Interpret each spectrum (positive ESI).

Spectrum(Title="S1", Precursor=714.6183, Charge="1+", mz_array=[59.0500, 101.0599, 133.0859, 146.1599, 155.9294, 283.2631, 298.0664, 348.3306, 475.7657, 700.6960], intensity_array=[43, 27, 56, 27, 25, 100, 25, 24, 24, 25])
Tentative composition C47H81NNaO2+. Another ion of the same compound would help confirm this. RT = 132 s CE 20.
Assigned peaks: 59.0500 = C3H7O+ | 101.0599 = C5H9O2+ | 283.2631 = C18H35O2+

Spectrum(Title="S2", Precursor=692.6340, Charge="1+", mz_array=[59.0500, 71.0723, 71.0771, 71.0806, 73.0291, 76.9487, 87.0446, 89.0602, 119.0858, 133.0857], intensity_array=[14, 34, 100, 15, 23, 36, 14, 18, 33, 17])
Tentative composition C47H82NO2+. A better scan would help confirm this. RT = 133 s CE 20.

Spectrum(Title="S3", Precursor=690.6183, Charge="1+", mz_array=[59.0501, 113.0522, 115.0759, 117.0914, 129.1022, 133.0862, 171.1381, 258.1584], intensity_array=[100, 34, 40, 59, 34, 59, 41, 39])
Tentative composition C47H80NO2+. A better scan would help confirm this. RT = 133 s CE 20.
Candidates for C47H76O2 [M+NH4]+, with the chance of each: CCC=CCC=CCC=CCC=CCCCCCC(=O)OC1CCC2(C)C(=CCC3C2CCC2(C)C(C(C)CCC(C)C(C)C)CCC32)C1, p=23% | SE 29:1/18:4, CCC=CCC=CCC=CCC=CCCCCC(=O)OC1CCC2(C)C(=CCC3C2CCC2(C)C(C(C)CCC(CC)C(C)C)CCC32)C1, p=8% | other, p=69%
Assigned peaks: 59.0501 = C3H7O+ | 115.0759 = C6H11O2+ | 117.0914 = C6H13O2+ | 171.1381 = C10H19O2+

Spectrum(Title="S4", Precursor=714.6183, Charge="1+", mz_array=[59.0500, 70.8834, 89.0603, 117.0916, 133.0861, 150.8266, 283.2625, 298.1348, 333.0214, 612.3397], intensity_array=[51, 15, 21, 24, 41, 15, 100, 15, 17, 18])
Tentative composition C47H81NNaO2+. Another ion of the same compound would help confirm this. RT = 134 s CE 20.
Assigned peaks: 59.0500 = C3H7O+ | 117.0916 = C6H13O2+ | 283.2625 = C18H35O2+

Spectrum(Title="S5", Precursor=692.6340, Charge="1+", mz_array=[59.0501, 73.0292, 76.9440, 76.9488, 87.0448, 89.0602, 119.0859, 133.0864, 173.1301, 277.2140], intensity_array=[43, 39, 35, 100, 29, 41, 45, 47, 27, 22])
Tentative composition C47H82NO2+. RT = 135 s CE 20.

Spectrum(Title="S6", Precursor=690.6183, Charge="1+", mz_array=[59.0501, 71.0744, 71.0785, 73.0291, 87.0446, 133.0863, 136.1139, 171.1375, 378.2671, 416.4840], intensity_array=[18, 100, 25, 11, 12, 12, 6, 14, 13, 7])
Tentative composition C47H80NO2+. RT = 135 s CE 20.
Assigned peaks: 59.0501 = C3H7O+ | 73.0291 = C3H5O2+ | 87.0446 = C4H7O2+ | 171.1375 = C10H19O2+

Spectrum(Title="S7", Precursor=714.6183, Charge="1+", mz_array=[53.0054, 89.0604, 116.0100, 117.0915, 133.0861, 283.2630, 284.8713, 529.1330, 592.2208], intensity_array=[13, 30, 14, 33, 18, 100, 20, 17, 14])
Tentative composition C47H81NNaO2+. Another ion of the same compound would help confirm this. RT = 136 s CE 20.
Assigned peaks: 116.0100 = C5H3NNaO+ | 117.0915 = C6H13O2+ | 283.2630 = C18H35O2+

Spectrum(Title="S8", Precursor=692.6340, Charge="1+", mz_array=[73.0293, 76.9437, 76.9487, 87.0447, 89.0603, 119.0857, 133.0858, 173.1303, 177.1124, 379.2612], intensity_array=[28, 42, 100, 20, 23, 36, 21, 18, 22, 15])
Tentative composition C47H82NO2+. RT = 137 s CE 20.

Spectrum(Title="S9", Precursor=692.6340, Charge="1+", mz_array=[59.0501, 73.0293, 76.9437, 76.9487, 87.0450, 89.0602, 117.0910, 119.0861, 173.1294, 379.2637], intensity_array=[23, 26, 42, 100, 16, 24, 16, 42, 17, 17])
Tentative composition C47H82NO2+. RT = 139 s CE 20.

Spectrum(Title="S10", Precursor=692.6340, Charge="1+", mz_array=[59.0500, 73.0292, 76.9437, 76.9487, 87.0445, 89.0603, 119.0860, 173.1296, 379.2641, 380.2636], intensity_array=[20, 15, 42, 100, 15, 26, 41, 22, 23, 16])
Tentative composition C47H82NO2+. RT = 141 s CE 20.

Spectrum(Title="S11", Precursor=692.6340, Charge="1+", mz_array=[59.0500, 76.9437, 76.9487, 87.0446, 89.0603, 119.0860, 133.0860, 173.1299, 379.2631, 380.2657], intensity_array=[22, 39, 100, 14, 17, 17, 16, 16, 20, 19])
Tentative composition C47H82NO2+. RT = 142 s CE 20.

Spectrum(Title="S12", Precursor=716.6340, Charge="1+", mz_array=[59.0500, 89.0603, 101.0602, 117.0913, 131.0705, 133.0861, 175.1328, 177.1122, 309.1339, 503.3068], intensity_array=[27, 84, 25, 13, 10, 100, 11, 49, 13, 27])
Tentative composition C42H86NO7+. The call may need more than this one scan. RT = 143 s CE 20.
Assigned peaks: 59.0500 = C3H7O+ | 101.0602 = C5H9O2+ | 117.0913 = C6H13O2+ | 131.0705 = C6H11O3+

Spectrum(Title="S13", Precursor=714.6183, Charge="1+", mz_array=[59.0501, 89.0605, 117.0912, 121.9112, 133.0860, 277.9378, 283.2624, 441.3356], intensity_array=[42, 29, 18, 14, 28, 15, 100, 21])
Tentative composition C47H81NNaO2+. Another ion of the same compound would help confirm this. RT = 145 s CE 20.
Assigned peaks: 59.0501 = C3H7O+ | 117.0912 = C6H13O2+ | 283.2624 = C18H35O2+

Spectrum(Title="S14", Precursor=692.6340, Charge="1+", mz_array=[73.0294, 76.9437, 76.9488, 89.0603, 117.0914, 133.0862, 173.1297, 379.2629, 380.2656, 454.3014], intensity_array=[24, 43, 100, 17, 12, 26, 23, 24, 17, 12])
Tentative composition C47H82NO2+. RT = 146 s CE 20.

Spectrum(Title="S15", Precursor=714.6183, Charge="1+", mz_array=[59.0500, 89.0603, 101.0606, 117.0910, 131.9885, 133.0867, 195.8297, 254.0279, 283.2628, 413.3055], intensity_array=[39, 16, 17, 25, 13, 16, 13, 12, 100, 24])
Tentative composition C47H81NNaO2+. Another ion of the same compound would help confirm this. RT = 147 s CE 20.
Assigned peaks: 59.0500 = C3H7O+ | 101.0606 = C5H9O2+ | 117.0910 = C6H13O2+ | 283.2628 = C18H35O2+

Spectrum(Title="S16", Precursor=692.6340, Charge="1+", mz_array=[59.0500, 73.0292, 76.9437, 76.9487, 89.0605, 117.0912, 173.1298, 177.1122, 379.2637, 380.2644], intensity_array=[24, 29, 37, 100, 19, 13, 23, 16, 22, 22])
Tentative composition C47H82NO2+. RT = 148 s CE 20.

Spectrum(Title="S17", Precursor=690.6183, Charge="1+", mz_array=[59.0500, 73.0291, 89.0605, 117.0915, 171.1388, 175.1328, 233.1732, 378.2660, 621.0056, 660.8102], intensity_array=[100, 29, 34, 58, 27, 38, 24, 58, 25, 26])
Tentative composition C47H80NO2+. RT = 148 s CE 20.
Candidates for C47H76O2 [M+NH4]+, with the chance of each: CCC=CCC=CCC=CCC=CCCCCCC(=O)OC1CCC2(C)C(=CCC3C2CCC2(C)C(C(C)CCC(C)C(C)C)CCC32)C1, p=18% | SE 29:1/18:4, CCC=CCC=CCC=CCC=CCCCCC(=O)OC1CCC2(C)C(=CCC3C2CCC2(C)C(C(C)CCC(CC)C(C)C)CCC32)C1, p=8% | other, p=74%
Assigned peaks: 59.0500 = C3H7O+ | 73.0291 = C3H5O2+ | 117.0915 = C6H13O2+ | 171.1388 = C10H19O2+

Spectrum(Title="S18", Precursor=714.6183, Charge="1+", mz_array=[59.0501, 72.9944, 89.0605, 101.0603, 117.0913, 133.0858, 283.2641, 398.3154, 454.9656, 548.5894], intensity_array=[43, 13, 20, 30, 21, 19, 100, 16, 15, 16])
Tentative composition C47H81NNaO2+. Another ion of the same compound would help confirm this. RT = 149 s CE 20.
Assigned peaks: 59.0501 = C3H7O+ | 101.0603 = C5H9O2+ | 117.0913 = C6H13O2+ | 283.2641 = C18H35O2+

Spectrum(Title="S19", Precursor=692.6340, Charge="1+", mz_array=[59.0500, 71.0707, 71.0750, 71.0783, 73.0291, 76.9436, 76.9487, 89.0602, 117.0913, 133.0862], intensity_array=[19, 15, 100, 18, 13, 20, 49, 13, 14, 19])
Tentative composition C47H82NO2+. A better scan would help confirm this. RT = 150 s CE 20.

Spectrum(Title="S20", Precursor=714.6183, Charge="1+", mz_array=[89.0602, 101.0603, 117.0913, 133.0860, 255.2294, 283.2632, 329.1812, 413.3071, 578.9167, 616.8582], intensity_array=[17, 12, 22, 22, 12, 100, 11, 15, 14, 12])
Tentative composition C47H81NNaO2+. Another ion of the same compound would help confirm this. RT = 151 s CE 20.
Assigned peaks: 101.0603 = C5H9O2+ | 117.0913 = C6H13O2+ | 255.2294 = C16H31O2+ | 283.2632 = C18H35O2+

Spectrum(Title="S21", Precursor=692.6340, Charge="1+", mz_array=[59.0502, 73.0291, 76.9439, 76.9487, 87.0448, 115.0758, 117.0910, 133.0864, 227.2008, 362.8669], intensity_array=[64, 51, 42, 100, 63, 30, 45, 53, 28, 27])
Tentative composition C47H82NO2+. RT = 152 s CE 20.
Candidates for C47H78O2 [M+NH4]+, with the chance of each: CCCCCC=CCC=CCC=CCC=CCCCC(=O)OC1CCC2(C)C(CCC3C2CCC2(C)C(C(C)CCCC(C)C)CCC32)C1, p=13% | CCCCCC=CCC=CCC=CCCCCC(=O)OC1CCC2(C)C(=CCC3C2CCC2(C)C(C(C)CCC(CC)C(C)C)CCC32)C1, p=5% | other, p=82%
Assigned peaks: 59.0502 = C3H7O+ | 73.0291 = C3H5O2+ | 87.0448 = C4H7O2+ | 115.0758 = C6H11O2+ | 117.0910 = C6H13O2+ | 227.2008 = C14H27O2+

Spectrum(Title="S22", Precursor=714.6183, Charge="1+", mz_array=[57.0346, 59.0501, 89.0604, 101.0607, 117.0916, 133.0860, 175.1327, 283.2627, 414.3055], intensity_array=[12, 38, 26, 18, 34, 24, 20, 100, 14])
Tentative composition C47H81NNaO2+. Another ion of the same compound would help confirm this. RT = 153 s CE 20.
Assigned peaks: 57.0346 = C3H5O+ | 59.0501 = C3H7O+ | 101.0607 = C5H9O2+ | 117.0916 = C6H13O2+ | 283.2627 = C18H35O2+

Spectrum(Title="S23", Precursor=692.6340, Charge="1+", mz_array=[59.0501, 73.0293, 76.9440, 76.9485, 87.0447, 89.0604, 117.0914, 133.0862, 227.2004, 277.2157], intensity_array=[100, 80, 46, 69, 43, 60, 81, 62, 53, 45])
Tentative composition C47H82NO2+. RT = 154 s CE 20.
Assigned peaks: 59.0501 = C3H7O+ | 73.0293 = C3H5O2+ | 87.0447 = C4H7O2+ | 117.0914 = C6H13O2+ | 227.2004 = C14H27O2+ | 277.2157 = C18H29O2+

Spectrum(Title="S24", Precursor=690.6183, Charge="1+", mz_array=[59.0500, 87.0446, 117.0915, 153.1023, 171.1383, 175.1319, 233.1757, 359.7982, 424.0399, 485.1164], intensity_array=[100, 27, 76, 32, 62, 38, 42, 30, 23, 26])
Tentative composition C47H80NO2+. RT = 154 s CE 20.
Assigned peaks: 59.0500 = C3H7O+ | 87.0446 = C4H7O2+ | 117.0915 = C6H13O2+ | 171.1383 = C10H19O2+

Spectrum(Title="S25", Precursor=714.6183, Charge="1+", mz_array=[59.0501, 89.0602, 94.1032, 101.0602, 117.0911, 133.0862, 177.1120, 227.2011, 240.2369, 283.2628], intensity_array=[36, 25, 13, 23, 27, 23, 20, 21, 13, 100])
Tentative composition C47H81NNaO2+. Another ion of the same compound would help confirm this. RT = 155 s CE 20.
Assigned peaks: 59.0501 = C3H7O+ | 101.0602 = C5H9O2+ | 117.0911 = C6H13O2+ | 227.2011 = C14H27O2+ | 283.2628 = C18H35O2+

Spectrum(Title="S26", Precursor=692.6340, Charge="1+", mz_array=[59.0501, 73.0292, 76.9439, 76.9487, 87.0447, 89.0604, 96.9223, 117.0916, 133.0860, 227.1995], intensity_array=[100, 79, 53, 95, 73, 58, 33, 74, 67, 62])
Tentative composition C47H82NO2+. RT = 156 s CE 20.
Candidates for C47H78O2 [M+NH4]+, with the chance of each: CCCCCC=CCC=CCC=CCC=CCCCC(=O)OC1CCC2(C)C(CCC3C2CCC2(C)C(C(C)CCCC(C)C)CCC32)C1, p=13% | CCCCCC=CCC=CCC=CCCCCC(=O)OC1CCC2(C)C(=CCC3C2CCC2(C)C(C(C)CCC(CC)C(C)C)CCC32)C1, p=5% | other, p=82%
Assigned peaks: 59.0501 = C3H7O+ | 73.0292 = C3H5O2+ | 87.0447 = C4H7O2+ | 117.0916 = C6H13O2+ | 227.1995 = C14H27O2+

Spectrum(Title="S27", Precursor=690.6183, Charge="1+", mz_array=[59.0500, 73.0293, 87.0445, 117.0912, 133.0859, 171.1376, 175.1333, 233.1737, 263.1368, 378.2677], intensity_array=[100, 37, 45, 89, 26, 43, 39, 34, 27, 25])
Tentative composition C47H80NO2+. RT = 156 s CE 20.
Candidates for C47H76O2 [M+NH4]+, with the chance of each: CCC=CCC=CCC=CCC=CCCCCCC(=O)OC1CCC2(C)C(=CCC3C2CCC2(C)C(C(C)CCC(C)C(C)C)CCC32)C1, p=19% | SE 29:1/18:4, CCC=CCC=CCC=CCC=CCCCCC(=O)OC1CCC2(C)C(=CCC3C2CCC2(C)C(C(C)CCC(CC)C(C)C)CCC32)C1, p=8% | other, p=73%
Assigned peaks: 59.0500 = C3H7O+ | 73.0293 = C3H5O2+ | 87.0445 = C4H7O2+ | 117.0912 = C6H13O2+ | 171.1376 = C10H19O2+

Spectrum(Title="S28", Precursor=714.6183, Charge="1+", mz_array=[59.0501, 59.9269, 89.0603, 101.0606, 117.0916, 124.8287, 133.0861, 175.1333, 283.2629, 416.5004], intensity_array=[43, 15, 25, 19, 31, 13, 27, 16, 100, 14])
Tentative composition C47H81NNaO2+. Another ion of the same compound would help confirm this. RT = 157 s CE 20.
Assigned peaks: 59.0501 = C3H7O+ | 101.0606 = C5H9O2+ | 117.0916 = C6H13O2+ | 283.2629 = C18H35O2+

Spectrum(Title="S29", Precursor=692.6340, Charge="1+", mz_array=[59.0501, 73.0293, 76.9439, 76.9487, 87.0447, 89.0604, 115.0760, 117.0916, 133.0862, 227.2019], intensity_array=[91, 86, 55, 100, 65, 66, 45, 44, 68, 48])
Tentative composition C47H82NO2+. RT = 158 s CE 20.

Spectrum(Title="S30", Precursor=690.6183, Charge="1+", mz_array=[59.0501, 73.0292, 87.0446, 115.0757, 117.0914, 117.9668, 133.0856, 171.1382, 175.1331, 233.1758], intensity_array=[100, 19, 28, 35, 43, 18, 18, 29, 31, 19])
Tentative composition C47H80NO2+. RT = 158 s CE 20.
Candidates for C47H76O2 [M+NH4]+, with the chance of each: CCC=CCC=CCC=CCC=CCCCCCC(=O)OC1CCC2(C)C(=CCC3C2CCC2(C)C(C(C)CCC(C)C(C)C)CCC32)C1, p=19% | SE 29:1/18:4, CCC=CCC=CCC=CCC=CCCCCC(=O)OC1CCC2(C)C(=CCC3C2CCC2(C)C(C(C)CCC(CC)C(C)C)CCC32)C1, p=8% | other, p=73%
Assigned peaks: 59.0501 = C3H7O+ | 73.0292 = C3H5O2+ | 87.0446 = C4H7O2+ | 115.0757 = C6H11O2+ | 117.0914 = C6H13O2+ | 171.1382 = C10H19O2+

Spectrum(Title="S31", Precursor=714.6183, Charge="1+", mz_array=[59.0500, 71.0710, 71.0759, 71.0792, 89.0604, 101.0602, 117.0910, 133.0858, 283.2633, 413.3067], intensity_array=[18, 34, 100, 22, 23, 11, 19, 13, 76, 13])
Tentative composition C47H81NNaO2+. Another ion of the same compound would help confirm this. RT = 159 s CE 20.
Assigned peaks: 59.0500 = C3H7O+ | 101.0602 = C5H9O2+ | 117.0910 = C6H13O2+ | 283.2633 = C18H35O2+

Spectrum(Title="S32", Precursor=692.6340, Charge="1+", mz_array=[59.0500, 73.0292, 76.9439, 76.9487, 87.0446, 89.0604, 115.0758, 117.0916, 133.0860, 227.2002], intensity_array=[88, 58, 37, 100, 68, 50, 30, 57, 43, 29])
Tentative composition C47H82NO2+. RT = 160 s CE 20.
Candidates for C47H78O2 [M+NH4]+, with the chance of each: CCCCCC=CCC=CCC=CCC=CCCCC(=O)OC1CCC2(C)C(CCC3C2CCC2(C)C(C(C)CCCC(C)C)CCC32)C1, p=13% | CCCCCC=CCC=CCC=CCCCCC(=O)OC1CCC2(C)C(=CCC3C2CCC2(C)C(C(C)CCC(CC)C(C)C)CCC32)C1, p=5% | other, p=82%
Assigned peaks: 59.0500 = C3H7O+ | 73.0292 = C3H5O2+ | 87.0446 = C4H7O2+ | 115.0758 = C6H11O2+ | 117.0916 = C6H13O2+ | 227.2002 = C14H27O2+

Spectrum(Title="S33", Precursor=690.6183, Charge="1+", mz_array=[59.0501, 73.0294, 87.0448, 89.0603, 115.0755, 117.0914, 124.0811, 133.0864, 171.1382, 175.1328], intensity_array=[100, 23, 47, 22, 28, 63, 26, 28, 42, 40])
Tentative composition C47H80NO2+. RT = 160 s CE 20.
Candidates for C47H76O2 [M+NH4]+, with the chance of each: CCC=CCC=CCC=CCC=CCCCCCC(=O)OC1CCC2(C)C(=CCC3C2CCC2(C)C(C(C)CCC(C)C(C)C)CCC32)C1, p=18% | SE 29:1/18:4, CCC=CCC=CCC=CCC=CCCCCC(=O)OC1CCC2(C)C(=CCC3C2CCC2(C)C(C(C)CCC(CC)C(C)C)CCC32)C1, p=8% | other, p=74%
Assigned peaks: 59.0501 = C3H7O+ | 73.0294 = C3H5O2+ | 87.0448 = C4H7O2+ | 115.0755 = C6H11O2+ | 117.0914 = C6H13O2+ | 171.1382 = C10H19O2+

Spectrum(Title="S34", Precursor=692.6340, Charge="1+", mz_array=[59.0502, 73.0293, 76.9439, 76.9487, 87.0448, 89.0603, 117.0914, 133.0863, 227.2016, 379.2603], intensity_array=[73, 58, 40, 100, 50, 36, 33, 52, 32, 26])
Tentative composition C47H82NO2+. RT = 162 s CE 20.
Candidates for C47H78O2 [M+NH4]+, with the chance of each: CCCCCC=CCC=CCC=CCC=CCCCC(=O)OC1CCC2(C)C(CCC3C2CCC2(C)C(C(C)CCCC(C)C)CCC32)C1, p=13% | CCCCCC=CCC=CCC=CCCCCC(=O)OC1CCC2(C)C(=CCC3C2CCC2(C)C(C(C)CCC(CC)C(C)C)CCC32)C1, p=5% | other, p=82%
Assigned peaks: 59.0502 = C3H7O+ | 73.0293 = C3H5O2+ | 87.0448 = C4H7O2+ | 117.0914 = C6H13O2+ | 227.2016 = C14H27O2+ | 379.2603 = C26H35O2+

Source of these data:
Sample origin: Homo sapiens
Instrument: Thermo Q Exactive Plus Orbitrap
Study design: In-depth lipidomics of human subcutaneous and visceral white adipose tissue from lean and obese individuals, building a reference lipidome. Tissue pools by depot and phenotype were analysed with several chromatography and acquisition methods.
Clinical group: obese
Material: adipose tissue
Run details: depot location: Visceral
Data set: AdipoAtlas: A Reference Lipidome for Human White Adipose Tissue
